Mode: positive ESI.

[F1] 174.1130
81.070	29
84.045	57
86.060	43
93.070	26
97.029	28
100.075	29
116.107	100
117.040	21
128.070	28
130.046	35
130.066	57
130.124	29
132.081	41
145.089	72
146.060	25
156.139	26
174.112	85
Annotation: C8H16NO3+; most likely C8H15NO3 as [M+H]+. No structure assigned. Retention 62 s.
Candidates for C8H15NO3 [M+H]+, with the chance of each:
- 2-[(2S)-5,5-dimethylmorpholin-2-yl]acetic acid, CC1(C)COC(CC(=O)O)CN1, p=0.13
- none of these, p=0.87
Peak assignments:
- 81.070 C6H9+ loss of C2H7NO3
- 84.045 C4H6NO+ loss of C4H10O2
- 86.060 C4H8NO+ loss of C4H8O2
- 93.070 C7H9+ loss of CH7NO3
- 97.029 C5H5O2+ loss of C3H11NO
- 100.075 C5H10NO+ loss of C3H6O2
- 116.107 C6H14NO+ loss of C2H2O2
- 128.070 C6H10NO2+ loss of C2H6O
- 130.124 C7H16NO+ loss of CO2
- 174.112 precursor

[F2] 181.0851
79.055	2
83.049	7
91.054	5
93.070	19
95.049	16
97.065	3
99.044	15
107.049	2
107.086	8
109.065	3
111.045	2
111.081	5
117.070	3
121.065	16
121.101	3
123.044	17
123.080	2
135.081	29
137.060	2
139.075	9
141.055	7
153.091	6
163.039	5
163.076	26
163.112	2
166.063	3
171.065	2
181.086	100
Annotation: Precursor loses H2O to 163.076, C2H2O to 139.075, CH2O2 to 135.081, C2H4O2 to 121.065. Fragments with one fitting formula: 141.055 C7H9O3+, 135.081 C9H11O+, 123.044 C7H7O2+, 121.101 C9H13+, 121.065 C8H9O+, 117.070 C9H9+, 111.081 C7H11O+, 111.045 C6H7O2+, 109.065 C7H9O+, 107.086 C8H11+, 107.049 C7H7O+, 99.044 C5H7O2+, 97.065 C6H9O+, 95.049 C6H7O+, 93.070 C7H9+, 91.054 C7H7+, 83.049 C5H7O+, 79.055 C6H7+. Retention 65 s.

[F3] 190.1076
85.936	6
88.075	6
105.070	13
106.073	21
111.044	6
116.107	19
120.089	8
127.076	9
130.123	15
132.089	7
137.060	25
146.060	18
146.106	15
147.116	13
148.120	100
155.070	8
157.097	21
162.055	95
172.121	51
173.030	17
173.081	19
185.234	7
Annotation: Best ion formula, uncertain: C8H16NO4+. This scan alone may not settle the call. Retention 65 s.

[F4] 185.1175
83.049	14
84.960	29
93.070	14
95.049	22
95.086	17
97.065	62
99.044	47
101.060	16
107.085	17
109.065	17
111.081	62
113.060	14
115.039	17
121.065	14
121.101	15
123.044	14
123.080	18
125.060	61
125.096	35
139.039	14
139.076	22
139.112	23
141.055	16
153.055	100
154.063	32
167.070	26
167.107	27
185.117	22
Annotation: C10H17O3+; most likely C10H16O3 as [M+H]+. No structure assigned. Retention 70 s.
Peak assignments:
- 83.049 C5H7O+ loss of C5H10O2
- 93.070 C7H9+ loss of C3H8O3
- 95.049 C6H7O+ loss of C4H10O2
- 95.086 C7H11+ loss of C3H6O3
- 97.065 C6H9O+ loss of C4H8O2
- 99.044 C5H7O2+ loss of C5H10O
- 101.060 C5H9O2+ loss of C5H8O
- 107.085 C8H11+ loss of C2H6O3
- 109.065 C7H9O+ loss of C3H8O2
- 111.081 C7H11O+ loss of C3H6O2
- 113.060 C6H9O2+ loss of C4H8O
- 115.039 C5H7O3+ loss of C5H10
- 121.065 C8H9O+ loss of C2H8O2
- 121.101 C9H13+ loss of CH2O2 + H2O
- 123.044 C7H7O2+ loss of C3H10O
- 123.080 C8H11O+ loss of C2H6O2
- 125.060 C7H9O2+ loss of C3H8O
- 125.096 C8H13O+ loss of C2H4O2
- 139.076 C8H11O2+ loss of C2H6O
- 139.112 C9H15O+ loss of CH2O2
- 141.055 C7H9O3+ loss of C3H8
- 167.107 C10H15O2+ loss of H2O
- 185.117 precursor

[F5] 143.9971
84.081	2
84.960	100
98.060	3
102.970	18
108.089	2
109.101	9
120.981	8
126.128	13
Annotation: Probably not a sample metabolite as such: calcium adduct ion, CaC4H5N2Na+. Retention 83 s.

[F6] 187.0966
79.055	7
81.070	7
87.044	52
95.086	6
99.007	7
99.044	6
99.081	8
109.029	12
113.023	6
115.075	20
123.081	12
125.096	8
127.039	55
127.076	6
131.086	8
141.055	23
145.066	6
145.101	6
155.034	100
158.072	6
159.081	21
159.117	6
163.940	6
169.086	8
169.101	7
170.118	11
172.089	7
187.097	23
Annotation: Best ion formula, uncertain: C9H15O4+. Retention 87 s.
Peak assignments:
- 79.055 C6H7+ loss of C3H8O4
- 81.070 C6H9+ loss of C3H6O4
- 87.044 C4H7O2+ loss of C5H8O2
- 95.086 C7H11+ loss of C2H4O4
- 99.007 C4H3O3+ loss of C5H12O
- 99.044 C5H7O2+ loss of C4H8O2
- 99.081 C6H11O+ loss of C3H4O3
- 109.029 C6H5O2+ loss of C3H10O2
- 113.023 C5H5O3+ loss of C4H10O
- 115.075 C6H11O2+ loss of C3H4O2
- 123.081 C8H11O+ loss of CH2O2 + H2O
- 125.096 C8H13O+ loss of CH2O3
- 127.039 C6H7O3+ loss of C3H8O
- 127.076 C7H11O2+ loss of C2H4O2
- 141.055 C7H9O3+ loss of C2H6O
- 169.086 C9H13O3+ loss of H2O
- 187.097 precursor

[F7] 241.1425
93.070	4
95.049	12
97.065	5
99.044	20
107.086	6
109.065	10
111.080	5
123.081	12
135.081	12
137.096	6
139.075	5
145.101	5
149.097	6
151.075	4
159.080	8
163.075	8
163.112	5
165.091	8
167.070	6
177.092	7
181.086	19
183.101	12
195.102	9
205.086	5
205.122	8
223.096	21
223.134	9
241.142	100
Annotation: Precursor loses 2 H2O to 205.122, C2H6O to 195.102. Fragments with one fitting formula: 163.112 C11H15O+, 137.096 C9H13O+, 135.081 C9H11O+, 123.081 C8H11O+, 111.080 C7H11O+, 109.065 C7H9O+, 107.086 C8H11+, 99.044 C5H7O2+, 97.065 C6H9O+, 95.049 C6H7O+, 93.070 C7H9+. Retention 87 s.

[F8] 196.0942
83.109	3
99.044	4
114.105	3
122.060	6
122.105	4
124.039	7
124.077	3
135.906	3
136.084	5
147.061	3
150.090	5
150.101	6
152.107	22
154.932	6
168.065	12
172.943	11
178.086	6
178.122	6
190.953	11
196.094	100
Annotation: Best ion formula, uncertain: C8H15NNaO3+. This ion alone may not settle the call. Retention 88 s.

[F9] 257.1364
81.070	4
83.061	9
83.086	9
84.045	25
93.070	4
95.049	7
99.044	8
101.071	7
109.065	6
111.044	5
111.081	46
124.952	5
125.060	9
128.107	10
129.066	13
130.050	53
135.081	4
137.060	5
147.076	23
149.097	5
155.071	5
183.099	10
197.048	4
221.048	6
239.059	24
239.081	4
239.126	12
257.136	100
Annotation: Best ion formula, uncertain: C11H22NaO5+. This scan alone may not settle the call. Retention 88 s.

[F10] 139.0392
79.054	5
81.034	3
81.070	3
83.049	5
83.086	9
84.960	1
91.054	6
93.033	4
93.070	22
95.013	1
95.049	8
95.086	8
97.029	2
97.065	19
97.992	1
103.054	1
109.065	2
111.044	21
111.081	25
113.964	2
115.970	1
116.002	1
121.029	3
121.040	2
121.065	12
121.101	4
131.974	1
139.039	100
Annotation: Composition C7H7O3+; not identified further. Retention 89 s.

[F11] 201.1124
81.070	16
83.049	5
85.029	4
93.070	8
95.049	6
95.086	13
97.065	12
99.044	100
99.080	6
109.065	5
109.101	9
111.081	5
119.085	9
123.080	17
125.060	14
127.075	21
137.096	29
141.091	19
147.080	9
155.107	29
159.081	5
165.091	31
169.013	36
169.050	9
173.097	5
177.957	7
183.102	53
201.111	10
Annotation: C10H17O4+; most likely C10H16O4 as [M+H]+. No structure assigned. Retention 93 s.
Candidates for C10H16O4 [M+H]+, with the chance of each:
- 6,9-dioxo-decanoic acid, CC(=O)CCC(=O)CCCCC(=O)O, p=0.31
- none of these, p=0.69
Peak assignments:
- 81.070 C6H9+ loss of C4H8O4
- 83.049 C5H7O+ loss of C5H10O3
- 85.029 C4H5O2+ loss of C6H12O2
- 93.070 C7H9+ loss of C3H8O4
- 95.049 C6H7O+ loss of C4H10O3
- 95.086 C7H11+ loss of C3H6O4
- 97.065 C6H9O+ loss of C4H8O3
- 99.044 C5H7O2+ loss of C5H10O2
- 99.080 C6H11O+ loss of C4H6O3
- 109.065 C7H9O+ loss of C3H8O3
- 109.101 C8H13+ loss of C2H4O4
- 111.081 C7H11O+ loss of C3H6O3
- 119.085 C9H11+ loss of CH6O4
- 123.080 C8H11O+ loss of C2H6O3
- 125.060 C7H9O2+ loss of C3H8O2
- 127.075 C7H11O2+ loss of C3H6O2
- 137.096 C9H13O+ loss of CH2O2 + H2O
- 141.091 C8H13O2+ loss of C2H4O2
- 147.080 C10H11O+ loss of 3 H2O
- 155.107 C9H15O2+ loss of CH2O2
- 165.091 C10H13O2+ loss of 2 H2O
- 183.102 C10H15O3+ loss of H2O
- 201.111 precursor

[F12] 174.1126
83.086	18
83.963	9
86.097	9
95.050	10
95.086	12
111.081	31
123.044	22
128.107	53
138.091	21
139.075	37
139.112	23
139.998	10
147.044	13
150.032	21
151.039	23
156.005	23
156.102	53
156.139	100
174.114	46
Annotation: Composition C8H16NO3+; not identified further. Retention 94 s.

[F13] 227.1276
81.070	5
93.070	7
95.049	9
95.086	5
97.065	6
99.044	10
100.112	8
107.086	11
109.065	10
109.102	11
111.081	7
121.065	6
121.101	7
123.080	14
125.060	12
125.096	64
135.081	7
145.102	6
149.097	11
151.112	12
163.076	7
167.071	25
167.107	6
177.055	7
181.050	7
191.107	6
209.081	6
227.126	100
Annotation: Precursor loses 2 H2O to 191.107, C2H4O2 to 167.107. Fragments with one fitting formula: 167.107 C10H15O2+, 167.071 C9H11O3+, 151.112 C10H15O+, 149.097 C10H13O+, 135.081 C9H11O+, 125.096 C8H13O+, 125.060 C7H9O2+, 123.080 C8H11O+, 121.101 C9H13+, 121.065 C8H9O+, 111.081 C7H11O+, 109.102 C8H13+, 109.065 C7H9O+, 107.086 C8H11+, 99.044 C5H7O2+, 97.065 C6H9O+, 95.086 C7H11+, 95.049 C6H7O+, 93.070 C7H9+, 81.070 C6H9+. Retention 104 s.

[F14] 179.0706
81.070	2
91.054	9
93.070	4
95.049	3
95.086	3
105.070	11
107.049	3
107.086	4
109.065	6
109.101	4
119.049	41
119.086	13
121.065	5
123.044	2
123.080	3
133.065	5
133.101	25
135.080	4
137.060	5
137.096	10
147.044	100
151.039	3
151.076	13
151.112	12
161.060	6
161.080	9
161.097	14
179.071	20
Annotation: [M+H]+ of C10H10O3; a weak lead is Methyl 4-hydroxycinnamate, COC(=O)C=Cc1ccc(O)cc1 or something close to it. Retention 112 s.
Candidates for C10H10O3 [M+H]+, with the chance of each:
- Methyl 4-hydroxycinnamate, COC(=O)C=Cc1ccc(O)cc1, p=0.34
- Coniferyl aldehyde, COc1cc(C=CC=O)ccc1O, p=0.07
- none of these, p=0.59
Peak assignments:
- 91.054 C7H7+ loss of C3H4O3
- 105.070 C8H9+ loss of C2H2O3
- 109.065 C7H9O+ loss of C3H2O2
- 119.049 C8H7O+ loss of C2H4O2
- 121.065 C8H9O+ loss of C2H2O2
- 133.065 C9H9O+ loss of CH2O2
- 135.080 C9H11O+ loss of CO2
- 137.060 C8H9O2+ loss of C2H2O
- 147.044 C9H7O2+ loss of CH4O
- 151.076 C9H11O2+ loss of CO
- 161.060 C10H9O2+ loss of H2O
- 179.071 precursor

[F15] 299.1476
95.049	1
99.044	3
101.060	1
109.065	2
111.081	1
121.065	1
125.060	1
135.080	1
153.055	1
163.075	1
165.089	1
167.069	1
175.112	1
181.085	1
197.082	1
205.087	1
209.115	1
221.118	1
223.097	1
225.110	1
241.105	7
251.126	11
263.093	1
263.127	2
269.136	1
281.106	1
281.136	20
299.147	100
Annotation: C13H24NaO6+; most likely C13H24O6 as [M+Na]+. No structure assigned. Retention 116 s.
Peak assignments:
- 95.049 C6H7O+
- 99.044 C5H7O2+
- 101.060 C5H9O2+ loss of C8H15NaO4
- 109.065 C7H9O+ loss of C6H15NaO5
- 111.081 C7H11O+ loss of C6H13NaO5
- 121.065 C8H9O+ loss of C5H15NaO5
- 125.060 C7H9O2+ loss of C6H15NaO4
- 135.080 C9H11O+ loss of C4H13NaO5
- 153.055 C8H9O3+ loss of C5H15NaO3
- 163.075 C10H11O2+ loss of C3H13NaO4
- 165.089 C8H14NaO2+ loss of C5H10O4
- 167.069 C7H12NaO3+ loss of C6H12O3
- 175.112 C12H15O+ loss of CH9NaO5
- 181.085 C10H13O3+ loss of C3H11NaO3
- 197.082 C10H13O4+ loss of C3H11NaO2
- 209.115 C10H18NaO3+ loss of C3H6O3
- 221.118 C13H17O3+ loss of H7NaO3
- 225.110 C10H18NaO4+ loss of C3H6O2
- 241.105 C10H18NaO5+ loss of C3H6O
- 251.126 C12H20NaO4+ loss of CH4O2
- 269.136 C12H22NaO5+ loss of CH2O
- 281.136 C13H22NaO5+ loss of H2O
- 299.147 precursor

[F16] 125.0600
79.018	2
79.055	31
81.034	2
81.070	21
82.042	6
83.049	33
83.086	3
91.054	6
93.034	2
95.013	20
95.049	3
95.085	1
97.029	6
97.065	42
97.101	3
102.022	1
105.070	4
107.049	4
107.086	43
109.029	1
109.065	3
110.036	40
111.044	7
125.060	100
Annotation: C7H9O2+; most likely C7H8O2 as [M+H]+. No structure assigned. Likely class: Phenols. Retention 117 s.
Candidates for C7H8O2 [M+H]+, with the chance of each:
- Guaiacol, COc1ccccc1O, p=0.12
- 3-methoxyphenol, COc1cccc(O)c1, p=0.06
- 4-Methoxyphenol, COc1ccc(O)cc1, p=0.06
- Methylhydroquinone, Cc1cc(O)ccc1O, p=0.05
- none of these, p=0.71
Peak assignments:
- 79.018 C5H3O+ loss of C2H6O
- 79.055 C6H7+ loss of CH2O2
- 81.034 C5H5O+ loss of C2H4O
- 81.070 C6H9+ loss of CO2
- 83.049 C5H7O+ loss of C2H2O
- 93.034 C6H5O+ loss of CH4O
- 95.013 C5H3O2+ loss of C2H6
- 95.049 C6H7O+ loss of CH2O
- 97.029 C5H5O2+ loss of C2H4
- 97.065 C6H9O+ loss of CO
- 107.049 C7H7O+ loss of H2O
- 110.036 C6H6O2+•
- 111.044 C6H7O2+ loss of CH2
- 125.060 precursor

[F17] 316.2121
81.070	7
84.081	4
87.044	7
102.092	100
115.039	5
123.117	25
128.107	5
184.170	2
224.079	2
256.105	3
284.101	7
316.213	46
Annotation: C16H30NO5+; most likely C16H29NO5 as [M+H]+. No structure assigned. Retention 118 s.
Candidates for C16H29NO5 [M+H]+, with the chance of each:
- COC(=O)CCC(=O)OCCN1C(C)(C)CC(O)CC1(C)C, p=0.11
- CC1(C)CC(OC(=O)CCCC(=O)O)CC(C)(C)N1CCO (in silico), p=0.03
- COC(=O)CCC(=O)OC1CC(C)(C)N(CCO)C(C)(C)C1 (in silico), p=0.03
- none of these, p=0.83
Peak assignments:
- 81.070 C6H9+
- 84.081 C5H10N+
- 87.044 C4H7O2+
- 102.092 C5H12NO+
- 115.039 C5H7O3+
- 123.117 C9H15+ loss of C7H15NO5
- 128.107 C7H14NO+ loss of C9H16O4
- 316.213 precursor

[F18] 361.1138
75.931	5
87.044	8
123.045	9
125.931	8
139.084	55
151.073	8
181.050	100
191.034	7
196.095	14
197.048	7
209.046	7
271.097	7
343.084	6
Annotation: C15H21O10+; most likely C15H20O10 as [M+H]+. No structure assigned. Retention 120 s.
Candidates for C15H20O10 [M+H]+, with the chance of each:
- syringoylglucose, COc1cc(C(=O)C(=O)C(O)C(O)C(O)C(O)CO)cc(OC)c1O, p=0.30
- COc1cc(C(=O)OCC2OC(O)C(O)C(O)C2O)cc(OC)c1O, p=0.10
- COc1cc(C(=O)C2(O)OC(CO)C(O)C(O)C2O)cc(OC)c1O, p=0.04
- Benzoic acid + 1O, 2MeO, O-Hex, COc1cc(C(=O)OC2OC(CO)C(O)C(O)C2O)cc(OC)c1O, p=0.04
- COc1cc(C(=O)OC2C(O)OC(CO)C(O)C2O)cc(OC)c1O, p=0.04
- none of these, p=0.48
Peak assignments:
- 87.044 C4H7O2+
- 123.045 C7H7O2+
- 181.050 C9H9O4+ loss of C6H12O6
- 191.034 C10H7O4+ loss of C5H14O6

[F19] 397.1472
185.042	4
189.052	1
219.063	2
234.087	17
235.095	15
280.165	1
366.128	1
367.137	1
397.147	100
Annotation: [M+Na]+ of C17H26O9; a weak lead is Dihydrosyringin, COc1cc(CCCO)cc(OC)c1OC1OC(CO)C(O)C(O)C1O or something close to it. Retention 125 s.
Candidates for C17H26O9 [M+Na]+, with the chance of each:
- Dihydrosyringin, COc1cc(CCCO)cc(OC)c1OC1OC(CO)C(O)C(O)C1O, p=0.54
- none of these, p=0.46
Peak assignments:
- 185.042 C6H10NaO5+
- 219.063 C10H12NaO4+ loss of C7H14O5
- 234.087 C11H15NaO4+•
- 235.095 C11H16NaO4+ loss of C6H10O5
- 367.137 C16H24NaO8+ loss of CH2O
- 397.147 precursor

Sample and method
Source given for the study: Homo sapiens
Acquired on: Q Exactive
Study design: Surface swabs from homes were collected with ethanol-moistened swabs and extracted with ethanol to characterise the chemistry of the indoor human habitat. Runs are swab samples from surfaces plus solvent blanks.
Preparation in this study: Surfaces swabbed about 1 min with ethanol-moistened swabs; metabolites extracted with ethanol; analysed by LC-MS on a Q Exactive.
Setting: house
Material: surface swab
Extract: ethanol
Data set: Homechem LCMS data
Tags: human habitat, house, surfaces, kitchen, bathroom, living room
